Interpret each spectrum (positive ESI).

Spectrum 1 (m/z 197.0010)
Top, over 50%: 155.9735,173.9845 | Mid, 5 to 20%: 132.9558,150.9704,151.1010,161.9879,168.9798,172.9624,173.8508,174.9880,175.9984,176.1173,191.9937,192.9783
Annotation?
Likely inorganic or metal-containing ion. Confidence 0.80. Elutes at 8.9 min.

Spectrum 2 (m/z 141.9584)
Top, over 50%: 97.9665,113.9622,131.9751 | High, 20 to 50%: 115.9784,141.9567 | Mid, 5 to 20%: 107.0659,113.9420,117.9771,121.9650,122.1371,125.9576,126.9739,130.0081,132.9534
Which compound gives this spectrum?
Likely inorganic or metal-containing ion. Confidence 0.80. Elutes at 9.1 min.

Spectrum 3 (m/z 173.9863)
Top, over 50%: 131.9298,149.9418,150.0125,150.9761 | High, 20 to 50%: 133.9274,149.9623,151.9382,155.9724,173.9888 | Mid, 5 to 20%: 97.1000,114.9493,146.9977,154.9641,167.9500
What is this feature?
Likely inorganic or metal-containing ion. A better scan would help confirm this. Confidence 0.78. Elutes at 9.1 min.

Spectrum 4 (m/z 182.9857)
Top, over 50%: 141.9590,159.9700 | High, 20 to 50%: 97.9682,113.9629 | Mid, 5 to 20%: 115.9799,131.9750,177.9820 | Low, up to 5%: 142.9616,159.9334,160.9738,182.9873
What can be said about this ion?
Likely inorganic or metal-containing ion. Confidence 0.80. Elutes at 9.1 min.

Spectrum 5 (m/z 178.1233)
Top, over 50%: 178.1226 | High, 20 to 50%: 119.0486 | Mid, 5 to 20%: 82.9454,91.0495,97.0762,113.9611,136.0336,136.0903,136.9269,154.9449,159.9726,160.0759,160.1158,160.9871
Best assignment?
Ion formula C11H16NO+; adduct and structure open. A better scan would help confirm this. Elutes at 9.0 min.

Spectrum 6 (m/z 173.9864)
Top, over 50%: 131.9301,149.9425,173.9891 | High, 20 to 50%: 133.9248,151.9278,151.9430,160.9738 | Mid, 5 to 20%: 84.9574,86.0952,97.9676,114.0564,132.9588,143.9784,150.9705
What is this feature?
Likely inorganic or metal-containing ion. A better scan would help confirm this. Confidence 0.78. Elutes at 8.9 min.

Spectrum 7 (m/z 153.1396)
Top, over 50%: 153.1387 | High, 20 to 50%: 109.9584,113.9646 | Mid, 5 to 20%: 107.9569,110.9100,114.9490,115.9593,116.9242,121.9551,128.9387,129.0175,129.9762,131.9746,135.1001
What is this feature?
No formula scored well. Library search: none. Elutes at 8.8 min.

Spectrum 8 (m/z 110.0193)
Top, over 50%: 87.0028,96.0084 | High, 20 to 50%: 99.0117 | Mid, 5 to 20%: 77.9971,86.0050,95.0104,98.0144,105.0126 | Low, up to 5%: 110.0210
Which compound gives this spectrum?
Probably not a sample metabolite as such: magnesium adduct ion, MgC2H7O2Na+. Confidence 0.81. Elutes at 8.9 min.

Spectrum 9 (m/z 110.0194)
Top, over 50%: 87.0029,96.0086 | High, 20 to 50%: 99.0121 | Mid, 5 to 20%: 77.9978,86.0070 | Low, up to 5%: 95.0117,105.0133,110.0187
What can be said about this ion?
Probably not a sample metabolite as such: magnesium adduct ion, MgC2H7O2Na+. Confidence 0.81. Elutes at 9.0 min.

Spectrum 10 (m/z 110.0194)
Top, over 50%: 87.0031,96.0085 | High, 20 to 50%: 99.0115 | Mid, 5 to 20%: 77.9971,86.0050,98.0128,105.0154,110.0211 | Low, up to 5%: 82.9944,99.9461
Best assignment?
Probably not a sample metabolite as such: magnesium adduct ion, MgC2H7O2Na+. Confidence 0.81. Elutes at 8.9 min.

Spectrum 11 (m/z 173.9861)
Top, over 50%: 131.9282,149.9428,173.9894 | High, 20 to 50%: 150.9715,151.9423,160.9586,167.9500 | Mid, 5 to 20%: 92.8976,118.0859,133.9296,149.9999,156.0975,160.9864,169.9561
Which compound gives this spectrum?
Likely inorganic or metal-containing ion. Confidence 0.80. Elutes at 8.8 min.

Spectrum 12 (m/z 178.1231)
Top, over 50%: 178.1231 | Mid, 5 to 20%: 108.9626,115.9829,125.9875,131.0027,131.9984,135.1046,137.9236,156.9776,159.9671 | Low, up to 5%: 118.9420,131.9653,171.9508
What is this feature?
Ion formula C11H16NO+; adduct and structure open. A better scan would help confirm this. Elutes at 9.0 min.

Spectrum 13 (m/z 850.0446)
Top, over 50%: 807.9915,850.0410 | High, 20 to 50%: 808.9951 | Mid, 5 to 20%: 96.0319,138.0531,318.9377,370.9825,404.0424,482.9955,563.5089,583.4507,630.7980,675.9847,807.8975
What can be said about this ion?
Losses from the precursor: C3H6 to 807.9915. No formula scored well. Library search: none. Elutes at 9.0 min.

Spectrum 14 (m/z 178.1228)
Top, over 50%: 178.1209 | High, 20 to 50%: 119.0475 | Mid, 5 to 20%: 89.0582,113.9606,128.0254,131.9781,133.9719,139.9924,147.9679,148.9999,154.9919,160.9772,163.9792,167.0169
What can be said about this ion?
Ion formula C11H16NO+; adduct and structure open. A better scan would help confirm this. Much of the strong signal is not assigned to this ion. Elutes at 9.0 min.

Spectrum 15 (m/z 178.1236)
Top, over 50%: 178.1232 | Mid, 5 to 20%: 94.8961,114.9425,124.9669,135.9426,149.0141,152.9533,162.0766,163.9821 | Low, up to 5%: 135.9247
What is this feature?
Ion formula C11H16NO+; adduct and structure open. A better scan would help confirm this. Elutes at 8.9 min.

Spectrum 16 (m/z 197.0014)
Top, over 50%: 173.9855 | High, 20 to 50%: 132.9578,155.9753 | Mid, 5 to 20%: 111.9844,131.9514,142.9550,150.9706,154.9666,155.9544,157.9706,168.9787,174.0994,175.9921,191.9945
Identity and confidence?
Likely inorganic or metal-containing ion. Confidence 0.80. Elutes at 9.1 min.

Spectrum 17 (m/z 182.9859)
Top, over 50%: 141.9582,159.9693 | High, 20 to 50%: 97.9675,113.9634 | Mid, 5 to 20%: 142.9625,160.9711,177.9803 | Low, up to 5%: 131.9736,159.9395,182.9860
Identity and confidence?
Likely inorganic or metal-containing ion. Confidence 0.80. Elutes at 9.1 min.

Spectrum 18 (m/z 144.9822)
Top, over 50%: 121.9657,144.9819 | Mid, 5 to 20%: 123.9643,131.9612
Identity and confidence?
Likely inorganic or metal-containing ion. Confidence 0.80. Elutes at 9.1 min.

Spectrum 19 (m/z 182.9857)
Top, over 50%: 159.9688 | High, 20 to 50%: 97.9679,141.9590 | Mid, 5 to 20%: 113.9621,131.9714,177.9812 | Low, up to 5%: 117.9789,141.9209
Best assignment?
Likely inorganic or metal-containing ion. Confidence 0.80. Elutes at 9.1 min.

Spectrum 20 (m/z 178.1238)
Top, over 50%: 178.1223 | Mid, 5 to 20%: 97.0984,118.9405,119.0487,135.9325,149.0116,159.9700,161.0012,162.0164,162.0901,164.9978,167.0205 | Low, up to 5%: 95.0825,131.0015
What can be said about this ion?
Ion formula C11H16NO+; adduct and structure open. A better scan would help confirm this. Elutes at 9.0 min.

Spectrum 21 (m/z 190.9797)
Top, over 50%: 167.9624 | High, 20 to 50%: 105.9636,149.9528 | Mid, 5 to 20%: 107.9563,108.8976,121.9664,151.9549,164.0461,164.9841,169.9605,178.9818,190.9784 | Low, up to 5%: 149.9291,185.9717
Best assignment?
Likely inorganic or metal-containing ion. Confidence 0.80. Elutes at 9.1 min.

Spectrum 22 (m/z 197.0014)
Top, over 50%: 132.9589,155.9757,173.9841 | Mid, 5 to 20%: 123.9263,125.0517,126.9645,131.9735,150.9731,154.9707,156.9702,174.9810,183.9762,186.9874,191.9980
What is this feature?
Likely inorganic or metal-containing ion. A better scan would help confirm this. Confidence 0.78. Elutes at 9.1 min.

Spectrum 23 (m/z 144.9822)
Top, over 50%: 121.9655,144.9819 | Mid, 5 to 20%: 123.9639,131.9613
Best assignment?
Likely inorganic or metal-containing ion. Confidence 0.80. Elutes at 9.1 min.

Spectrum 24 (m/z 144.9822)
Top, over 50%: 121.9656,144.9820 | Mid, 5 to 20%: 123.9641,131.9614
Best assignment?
Likely inorganic or metal-containing ion. Confidence 0.80. Elutes at 9.1 min.

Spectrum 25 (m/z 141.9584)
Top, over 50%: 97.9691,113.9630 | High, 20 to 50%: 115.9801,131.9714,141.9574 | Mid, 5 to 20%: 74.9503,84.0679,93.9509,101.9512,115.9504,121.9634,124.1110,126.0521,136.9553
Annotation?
Likely inorganic or metal-containing ion. Confidence 0.80. Elutes at 9.1 min.

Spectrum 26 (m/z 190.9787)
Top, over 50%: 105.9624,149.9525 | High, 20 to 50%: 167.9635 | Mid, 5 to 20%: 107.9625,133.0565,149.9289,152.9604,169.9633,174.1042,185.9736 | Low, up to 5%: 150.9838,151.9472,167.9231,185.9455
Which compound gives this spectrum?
Likely inorganic or metal-containing ion. Confidence 0.80. Elutes at 9.1 min.

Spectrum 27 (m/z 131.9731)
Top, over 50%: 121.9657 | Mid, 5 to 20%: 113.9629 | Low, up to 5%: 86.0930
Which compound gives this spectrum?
Probably not a sample metabolite as such: iron adduct ion, FeC2H6NO2+. Confidence 0.97. Elutes at 9.1 min.

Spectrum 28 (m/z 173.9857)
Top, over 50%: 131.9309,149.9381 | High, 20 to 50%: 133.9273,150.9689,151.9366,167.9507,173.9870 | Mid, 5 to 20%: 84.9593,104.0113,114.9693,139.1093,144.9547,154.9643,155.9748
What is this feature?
Likely inorganic or metal-containing ion. Confidence 0.80. Elutes at 8.9 min.

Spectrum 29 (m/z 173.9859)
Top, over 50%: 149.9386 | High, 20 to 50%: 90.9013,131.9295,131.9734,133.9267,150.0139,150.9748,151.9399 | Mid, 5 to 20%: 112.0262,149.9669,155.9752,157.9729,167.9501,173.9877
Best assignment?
Likely inorganic or metal-containing ion. Confidence 0.80. Elutes at 8.9 min.

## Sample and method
MS platform: maXis
Run type: blank
Title: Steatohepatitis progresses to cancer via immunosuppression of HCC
